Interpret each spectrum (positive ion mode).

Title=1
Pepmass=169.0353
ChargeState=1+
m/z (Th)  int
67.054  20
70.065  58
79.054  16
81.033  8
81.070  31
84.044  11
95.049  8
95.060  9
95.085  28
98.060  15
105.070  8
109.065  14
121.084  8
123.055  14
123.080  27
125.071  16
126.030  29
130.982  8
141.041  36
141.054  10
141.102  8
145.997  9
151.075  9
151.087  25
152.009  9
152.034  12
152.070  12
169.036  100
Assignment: Precursor loses NH3 to 152.009, CO to 141.041, HNCO to 126.030. Fragments: 141.041 C4H5N4O2+, 126.030 C4H4N3O2+. Composition C5H5N4O3+; not identified further. RT = 46 s

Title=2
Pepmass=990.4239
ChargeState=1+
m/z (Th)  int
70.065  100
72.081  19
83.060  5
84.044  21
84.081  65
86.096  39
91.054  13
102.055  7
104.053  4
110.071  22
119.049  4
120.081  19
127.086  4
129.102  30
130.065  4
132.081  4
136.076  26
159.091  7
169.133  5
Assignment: By mass alone: 86.096 C5H12N+, 84.081 C5H10N+, 70.065 C4H8N+. Often a marker: 86.096 (leucine or isoleucine immonium), 84.081 (lysine or pipecolate immonium), 70.065 (proline immonium); isomers are possible. RT = 148 s

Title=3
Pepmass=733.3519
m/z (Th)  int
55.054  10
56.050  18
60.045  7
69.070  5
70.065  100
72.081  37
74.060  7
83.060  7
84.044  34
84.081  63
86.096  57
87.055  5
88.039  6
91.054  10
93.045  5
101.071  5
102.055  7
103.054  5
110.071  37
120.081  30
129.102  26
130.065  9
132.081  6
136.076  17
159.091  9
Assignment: By mass alone: 86.096 C5H12N+, 84.081 C5H10N+, 70.065 C4H8N+. Often a marker: 86.096 (leucine or isoleucine immonium), 84.081 (lysine or pipecolate immonium), 70.065 (proline immonium); isomers are possible. Formula candidates: C37H53N2O13+ 0.21. RT = 150 s

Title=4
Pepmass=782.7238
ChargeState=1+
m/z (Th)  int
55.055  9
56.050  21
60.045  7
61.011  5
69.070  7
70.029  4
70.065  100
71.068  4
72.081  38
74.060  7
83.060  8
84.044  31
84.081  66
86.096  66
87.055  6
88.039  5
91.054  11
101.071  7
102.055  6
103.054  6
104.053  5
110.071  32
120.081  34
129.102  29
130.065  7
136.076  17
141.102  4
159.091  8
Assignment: By mass alone: 86.096 C5H12N+, 84.081 C5H10N+, 70.065 C4H8N+. Often a marker: 86.096 (leucine or isoleucine immonium), 84.081 (lysine or pipecolate immonium), 70.065 (proline immonium); isomers are possible. RT = 149 s

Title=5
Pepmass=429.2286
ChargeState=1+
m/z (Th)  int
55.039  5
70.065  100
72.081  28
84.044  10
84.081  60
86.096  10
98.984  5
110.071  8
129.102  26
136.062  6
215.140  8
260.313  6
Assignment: By mass alone: 84.081 C5H10N+, 72.081 C4H10N+, 70.065 C4H8N+. Often a marker: 84.081 (lysine or pipecolate immonium), 70.065 (proline immonium); isomers are possible. Formula candidates: C21H34N4NaO2S+ 0.08. RT = 76 s

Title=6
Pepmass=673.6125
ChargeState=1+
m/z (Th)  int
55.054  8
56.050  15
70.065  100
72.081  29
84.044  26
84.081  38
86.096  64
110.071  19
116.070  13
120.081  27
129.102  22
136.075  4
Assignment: By mass alone: 86.096 C5H12N+, 84.081 C5H10N+, 70.065 C4H8N+. Often a marker: 86.096 (leucine or isoleucine immonium), 84.081 (lysine or pipecolate immonium), 70.065 (proline immonium); isomers are possible. RT = 147 s

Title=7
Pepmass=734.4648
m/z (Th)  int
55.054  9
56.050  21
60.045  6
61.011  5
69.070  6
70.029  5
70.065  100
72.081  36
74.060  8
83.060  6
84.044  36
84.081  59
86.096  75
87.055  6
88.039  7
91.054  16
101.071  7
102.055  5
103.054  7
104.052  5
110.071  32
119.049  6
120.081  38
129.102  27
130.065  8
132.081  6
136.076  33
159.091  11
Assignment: By mass alone: 86.096 C5H12N+, 84.081 C5H10N+, 70.065 C4H8N+. Often a marker: 86.096 (leucine or isoleucine immonium), 84.081 (lysine or pipecolate immonium), 70.065 (proline immonium); isomers are possible. RT = 149 s

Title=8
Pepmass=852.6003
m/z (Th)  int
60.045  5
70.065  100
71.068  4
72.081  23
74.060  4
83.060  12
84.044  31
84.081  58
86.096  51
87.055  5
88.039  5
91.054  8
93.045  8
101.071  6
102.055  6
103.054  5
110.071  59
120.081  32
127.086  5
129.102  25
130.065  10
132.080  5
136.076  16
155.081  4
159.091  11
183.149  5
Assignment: By mass alone: 110.071 C5H8N3+, 84.081 C5H10N+, 70.065 C4H8N+. Often a marker: 110.071 (histidine immonium), 84.081 (lysine or pipecolate immonium), 70.065 (proline immonium); isomers are possible. RT = 149 s

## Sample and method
Sample origin: Mus musculus
Mass spectrometer: Q Exactive
Study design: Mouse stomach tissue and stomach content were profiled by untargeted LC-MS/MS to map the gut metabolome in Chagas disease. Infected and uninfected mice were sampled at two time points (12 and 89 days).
Sample: material: stomach tissue; time: 12 days; stomach position: middle; health: Chagas disease (infected); method: C8 reverse phase, positive ESI, Q Exactive Plus, ddMS2
Dataset: Mice GIMap Stomach Positive
MassIVE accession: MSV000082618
